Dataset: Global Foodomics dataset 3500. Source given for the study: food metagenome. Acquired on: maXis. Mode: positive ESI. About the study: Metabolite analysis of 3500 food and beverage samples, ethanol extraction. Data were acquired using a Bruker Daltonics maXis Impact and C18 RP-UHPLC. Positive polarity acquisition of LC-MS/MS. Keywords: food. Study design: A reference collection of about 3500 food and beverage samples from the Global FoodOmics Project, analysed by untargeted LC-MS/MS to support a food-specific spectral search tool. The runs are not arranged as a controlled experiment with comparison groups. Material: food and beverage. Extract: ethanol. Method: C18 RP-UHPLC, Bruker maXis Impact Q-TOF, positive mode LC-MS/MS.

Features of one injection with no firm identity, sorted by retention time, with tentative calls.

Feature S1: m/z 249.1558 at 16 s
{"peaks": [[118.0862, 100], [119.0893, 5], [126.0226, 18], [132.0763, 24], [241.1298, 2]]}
Tentative composition C9H21N4O4+. (p = 0.56).
Peaks:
- 132.0763 C4H10N3O2+
- 118.0862 C5H12NO2+

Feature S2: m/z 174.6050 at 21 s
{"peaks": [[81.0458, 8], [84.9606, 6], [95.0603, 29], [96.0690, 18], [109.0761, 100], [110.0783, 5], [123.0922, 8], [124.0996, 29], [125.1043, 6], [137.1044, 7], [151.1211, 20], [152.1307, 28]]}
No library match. No formula scored well.

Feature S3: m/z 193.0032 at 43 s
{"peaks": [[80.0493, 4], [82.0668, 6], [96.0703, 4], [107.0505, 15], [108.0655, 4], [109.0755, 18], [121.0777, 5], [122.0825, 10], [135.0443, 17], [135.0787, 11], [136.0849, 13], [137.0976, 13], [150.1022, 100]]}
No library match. No formula scored well.

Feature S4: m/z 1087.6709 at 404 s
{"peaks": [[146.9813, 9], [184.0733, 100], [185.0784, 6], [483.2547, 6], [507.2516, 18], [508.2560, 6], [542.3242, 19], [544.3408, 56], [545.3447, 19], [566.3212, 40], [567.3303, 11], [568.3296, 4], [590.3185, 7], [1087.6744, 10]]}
Composition C56H101N2O14P2+; not identified further. Another ion of the same compound would help confirm this. Some main peaks are unassigned, so the spectrum may be mixed.

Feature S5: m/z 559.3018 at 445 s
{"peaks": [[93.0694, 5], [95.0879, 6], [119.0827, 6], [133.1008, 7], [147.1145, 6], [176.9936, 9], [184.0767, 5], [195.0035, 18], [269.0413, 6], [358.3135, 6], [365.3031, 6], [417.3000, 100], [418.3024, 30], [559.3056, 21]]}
Tentatively the lipid LPG 20:2 (C26H49O9P, [M+Na]+). Another ion of the same compound would help confirm this. (p = 0.55).
Peaks:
- 559.3056 precursor
- 417.3000 C24H42NaO4+
- 365.3031 C21H42NaO3+
- 195.0035 C3H9NaO6P+
- 176.9936 C3H7NaO5P+
- 133.1008 C10H13+
- 93.0694 C7H9+

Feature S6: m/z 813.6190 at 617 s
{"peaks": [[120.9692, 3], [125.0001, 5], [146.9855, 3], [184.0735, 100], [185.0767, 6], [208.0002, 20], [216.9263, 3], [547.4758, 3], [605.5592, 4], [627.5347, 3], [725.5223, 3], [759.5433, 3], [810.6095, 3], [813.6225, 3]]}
Probably PC 38:3, C46H86NO8P, as [M+H]+. What was isolated is the M+1 isotope of that ion. (p = 0.88)
